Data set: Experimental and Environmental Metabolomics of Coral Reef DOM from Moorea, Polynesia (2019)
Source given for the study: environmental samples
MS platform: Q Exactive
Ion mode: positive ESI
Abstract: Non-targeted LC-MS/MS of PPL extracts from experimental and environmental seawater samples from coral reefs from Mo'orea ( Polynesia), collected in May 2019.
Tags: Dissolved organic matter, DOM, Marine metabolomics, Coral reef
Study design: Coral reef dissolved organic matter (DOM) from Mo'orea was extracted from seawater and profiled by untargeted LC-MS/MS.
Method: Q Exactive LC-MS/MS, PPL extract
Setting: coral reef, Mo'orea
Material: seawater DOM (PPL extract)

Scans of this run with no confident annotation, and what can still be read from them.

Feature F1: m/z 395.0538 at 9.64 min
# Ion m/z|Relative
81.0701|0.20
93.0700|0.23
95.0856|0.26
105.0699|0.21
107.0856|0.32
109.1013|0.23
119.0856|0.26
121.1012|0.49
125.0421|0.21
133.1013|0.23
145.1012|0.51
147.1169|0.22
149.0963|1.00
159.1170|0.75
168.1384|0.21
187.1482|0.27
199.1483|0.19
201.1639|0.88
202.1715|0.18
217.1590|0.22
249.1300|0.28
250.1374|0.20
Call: By mass alone: 168.1384 C10H18NO+, 159.1170 C12H15+, 149.0963 C10H13O+, 147.1169 C11H15+, 145.1012 C11H13+, 133.1013 C10H13+, 119.0856 C9H11+, 109.1013 C8H13+, 107.0856 C8H11+, 105.0699 C8H9+, 95.0856 C7H11+, 93.0700 C7H9+, 81.0701 C6H9+.

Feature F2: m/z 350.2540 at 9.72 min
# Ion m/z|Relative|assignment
79.0545|0.04|C6H7+
81.0701|0.10|C6H9+
91.0543|0.10|C7H7+
93.0700|1.00|C7H9+
95.0493|0.05|C6H7O+
95.0856|0.45|C7H11+
96.0809|0.05|C6H10N+
107.0856|0.08|C8H11+
109.1014|0.04|C8H13+
110.0966|0.05|C7H12N+
111.0441|0.04|C6H7O2+
121.1012|0.04|
123.1169|0.04|
125.0962|0.49|C8H13O+
133.1012|0.04|
157.1224|0.14|C9H17O2+ (loss of C8H19NO4)
183.1744|0.08|C12H23O+ (loss of C5H13NO5)
206.1542|0.04|
250.2532|0.07|
315.1956|0.05|
332.2262|0.09|
333.2062|0.04|
Call: Best ion formula, uncertain: C17H36NO6+. This ion alone may not settle the call. Confidence 0.76.

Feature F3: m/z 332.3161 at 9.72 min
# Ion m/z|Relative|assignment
81.0701|0.01|
85.1013|0.06|C6H13+
86.0602|0.05|C4H8NO+
93.0700|0.04|C7H9+
95.0856|0.07|C7H11+
97.0649|0.02|
104.0707|0.01|
107.0856|0.05|C8H11+
109.1013|0.05|C8H13+
111.0805|0.02|
118.0863|0.06|C5H12NO2+
121.1012|0.04|
122.0812|0.57|C4H12NO3+
135.1169|0.16|C10H15+ (loss of C9H27NO3)
149.1327|0.02|
153.1275|0.04|C10H17O+ (loss of C9H25NO2)
154.1228|0.02|
191.1796|0.06|
209.1903|0.01|
284.2949|0.04|C18H38NO+ (loss of CH4O2)
314.3101|0.01|
332.3163|1.00|C19H42NO3+ (precursor)
Call: Best ion formula, uncertain: C19H42NO3+. A better scan would help confirm this. Confidence 0.69.

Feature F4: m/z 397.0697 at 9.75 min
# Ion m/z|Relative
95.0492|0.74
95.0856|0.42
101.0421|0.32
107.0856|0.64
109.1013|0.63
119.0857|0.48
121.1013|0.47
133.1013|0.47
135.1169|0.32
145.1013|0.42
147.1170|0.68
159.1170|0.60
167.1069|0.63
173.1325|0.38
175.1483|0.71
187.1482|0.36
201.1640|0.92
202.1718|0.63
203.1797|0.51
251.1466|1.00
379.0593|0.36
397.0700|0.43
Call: Precursor loses H2O to 379.0593. By mass alone: 173.1325 C13H17+, 167.1069 C10H15O2+, 159.1170 C12H15+, 147.1170 C11H15+, 145.1013 C11H13+, 135.1169 C10H15+, 133.1013 C10H13+, 119.0857 C9H11+, 109.1013 C8H13+, 107.0856 C8H11+, 95.0856 C7H11+, 95.0492 C6H7O+.

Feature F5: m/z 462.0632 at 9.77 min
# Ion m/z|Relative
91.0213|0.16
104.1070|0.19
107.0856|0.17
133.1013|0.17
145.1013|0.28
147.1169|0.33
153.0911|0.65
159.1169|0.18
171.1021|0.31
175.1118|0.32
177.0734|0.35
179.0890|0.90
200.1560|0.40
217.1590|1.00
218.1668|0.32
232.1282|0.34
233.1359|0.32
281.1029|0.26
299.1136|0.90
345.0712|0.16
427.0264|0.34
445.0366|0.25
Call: Precursor loses NH3 to 445.0366, H2O + NH3 to 427.0264. By mass alone: 171.1021 C9H15O3+, 159.1169 C12H15+, 153.0911 C9H13O2+, 147.1169 C11H15+, 145.1013 C11H13+, 133.1013 C10H13+, 107.0856 C8H11+, 104.1070 C5H14NO+.

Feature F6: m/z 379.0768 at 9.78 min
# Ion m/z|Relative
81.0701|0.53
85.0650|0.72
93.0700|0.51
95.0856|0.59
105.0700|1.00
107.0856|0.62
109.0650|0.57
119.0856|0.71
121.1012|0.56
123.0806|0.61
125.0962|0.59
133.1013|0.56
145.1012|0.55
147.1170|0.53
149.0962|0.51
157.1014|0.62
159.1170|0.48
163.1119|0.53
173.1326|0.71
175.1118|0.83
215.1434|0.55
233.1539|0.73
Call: By mass alone: 173.1326 C13H17+, 163.1119 C11H15O+, 159.1170 C12H15+, 157.1014 C12H13+, 149.0962 C10H13O+, 147.1170 C11H15+, 145.1012 C11H13+, 133.1013 C10H13+, 125.0962 C8H13O+, 119.0856 C9H11+, 109.0650 C7H9O+, 107.0856 C8H11+, 105.0700 C8H9+, 95.0856 C7H11+, 93.0700 C7H9+, 85.0650 C5H9O+, 81.0701 C6H9+.

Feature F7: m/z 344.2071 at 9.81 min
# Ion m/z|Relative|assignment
79.0544|0.03|
81.0701|0.04|C6H9+
83.0494|0.06|C5H7O+
93.0700|0.05|C7H9+
95.0856|0.05|C7H11+
97.0649|0.05|C6H9O+
99.0441|1.00|C5H7O2+
101.0599|0.02|
107.0855|0.02|
109.0649|0.03|
109.1012|0.03|
119.0857|0.03|
123.0806|0.04|
125.0598|0.06|C7H9O2+
137.0962|0.07|C9H13O+
146.1541|0.06|
165.0912|0.05|C10H13O2+ (loss of C7H17NO4)
177.1276|0.12|C12H17O+ (loss of C5H13NO5)
250.1808|0.02|
255.2321|0.10|
283.2827|0.15|
326.2829|0.03|
Call: Ion C17H30NO6+, likely [M+NH4]+ of C17H26O6; structure open. Confidence 0.72.

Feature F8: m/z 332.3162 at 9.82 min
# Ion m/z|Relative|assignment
81.0700|0.02|C6H9+
85.1013|0.02|C6H13+
86.0601|0.01|C4H8NO+
88.0758|0.08|C4H10NO+
91.0543|0.01|C7H7+
93.0700|0.11|C7H9+
95.0856|0.05|C7H11+
107.0856|0.04|C8H11+
109.1012|0.03|C8H13+
111.0805|0.04|C7H11O+
118.0863|0.04|C5H12NO2+
121.1012|0.04|
122.0812|0.11|C4H12NO3+
125.0963|0.02|C8H13O+
135.1169|0.15|C10H15+ (loss of C9H27NO3)
149.1326|0.02|C11H17+ (loss of C8H25NO3)
153.1274|0.02|C10H17O+ (loss of C9H25NO2)
191.1795|0.04|
239.1644|0.03|
284.2950|0.32|C18H38NO+ (loss of CH4O2)
314.3059|0.02|C19H40NO2+ (loss of H2O)
332.3163|1.00|C19H42NO3+ (precursor)
Call: Best ion formula, uncertain: C19H42NO3+. A better scan would help confirm this. Confidence 0.69.
